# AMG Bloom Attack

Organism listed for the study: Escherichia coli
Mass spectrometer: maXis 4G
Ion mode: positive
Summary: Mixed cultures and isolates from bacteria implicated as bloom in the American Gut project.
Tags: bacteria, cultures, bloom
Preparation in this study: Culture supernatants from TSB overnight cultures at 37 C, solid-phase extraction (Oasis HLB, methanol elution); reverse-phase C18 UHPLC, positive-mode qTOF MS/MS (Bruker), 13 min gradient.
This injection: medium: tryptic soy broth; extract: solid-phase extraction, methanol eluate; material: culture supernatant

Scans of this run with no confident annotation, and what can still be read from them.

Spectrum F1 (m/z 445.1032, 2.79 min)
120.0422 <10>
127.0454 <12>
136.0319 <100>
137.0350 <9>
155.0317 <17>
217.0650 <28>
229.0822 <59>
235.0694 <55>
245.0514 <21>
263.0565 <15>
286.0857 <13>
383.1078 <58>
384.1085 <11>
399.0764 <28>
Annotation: Ranked ion formulas (unconfirmed): C16H21N4O9S+ (score 0.19, explains 91%).

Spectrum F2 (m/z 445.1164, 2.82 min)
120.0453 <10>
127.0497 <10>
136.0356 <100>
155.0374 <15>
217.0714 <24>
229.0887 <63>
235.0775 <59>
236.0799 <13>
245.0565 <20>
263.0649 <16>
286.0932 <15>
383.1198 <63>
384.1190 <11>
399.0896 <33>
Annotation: Ranked ion formulas (unconfirmed): C20H21N4O6S+ (score 0.09, explains 100%).

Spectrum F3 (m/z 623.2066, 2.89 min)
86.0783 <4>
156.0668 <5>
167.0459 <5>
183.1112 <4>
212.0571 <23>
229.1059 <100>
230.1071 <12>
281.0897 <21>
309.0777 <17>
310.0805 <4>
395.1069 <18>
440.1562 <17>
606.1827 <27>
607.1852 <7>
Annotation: Ranked ion formulas (unconfirmed): C28H35N2O14+ (score 0.20, explains 97%); C26H36N2NaO14+ (score 0.09, explains 97%). Neutral losses: NH3 to 606.1827.

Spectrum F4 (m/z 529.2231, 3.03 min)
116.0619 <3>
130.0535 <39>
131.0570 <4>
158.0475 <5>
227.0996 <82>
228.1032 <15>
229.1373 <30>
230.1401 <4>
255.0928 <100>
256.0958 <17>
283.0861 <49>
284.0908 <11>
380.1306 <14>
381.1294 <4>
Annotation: Ranked ion formulas (unconfirmed): C24H37N2O9S+ (score 0.14, explains 96%).

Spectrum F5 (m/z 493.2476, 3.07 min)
194.1104 <92>
195.1151 <12>
215.1322 <14>
223.1360 <58>
224.1390 <10>
229.1451 <9>
251.1298 <11>
269.1392 <17>
279.1234 <100>
280.1251 <15>
348.1786 <31> [C19H26NO5+ (C8H7N3 lost)]
376.1729 <34>
447.2444 <16>
493.2482 <25> [precursor]
Annotation: Ion formula probably C27H33N4O5+. This ion alone may not settle the call. (p = 0.51)

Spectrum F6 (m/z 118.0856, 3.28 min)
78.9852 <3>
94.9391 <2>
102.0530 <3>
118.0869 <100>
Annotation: Ion formula probably C5H12NO2+. This scan alone may not settle the call.

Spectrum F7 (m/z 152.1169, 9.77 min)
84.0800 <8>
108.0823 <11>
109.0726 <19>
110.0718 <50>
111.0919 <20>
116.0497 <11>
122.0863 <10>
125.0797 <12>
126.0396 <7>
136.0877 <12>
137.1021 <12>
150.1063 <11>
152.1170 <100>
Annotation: By mass alone: 111.0919 C6H11N2+, 84.0800 C5H10N+. Often a marker: 84.0800 (lysine or pipecolate immonium); isomers are possible.

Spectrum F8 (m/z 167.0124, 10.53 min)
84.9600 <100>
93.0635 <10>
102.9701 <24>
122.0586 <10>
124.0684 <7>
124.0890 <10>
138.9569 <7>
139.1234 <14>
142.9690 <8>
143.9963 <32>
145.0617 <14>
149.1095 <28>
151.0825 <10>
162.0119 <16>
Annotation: Reads as calcium adduct ion (CaC5H7N2O2+). This scan alone may not settle the call. (p = 0.86)

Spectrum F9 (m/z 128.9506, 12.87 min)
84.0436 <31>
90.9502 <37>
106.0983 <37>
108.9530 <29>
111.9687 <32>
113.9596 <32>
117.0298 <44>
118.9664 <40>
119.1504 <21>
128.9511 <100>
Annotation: Ion formula probably C2H3Cl2O2+. Much of the strong signal is not assigned to this ion.
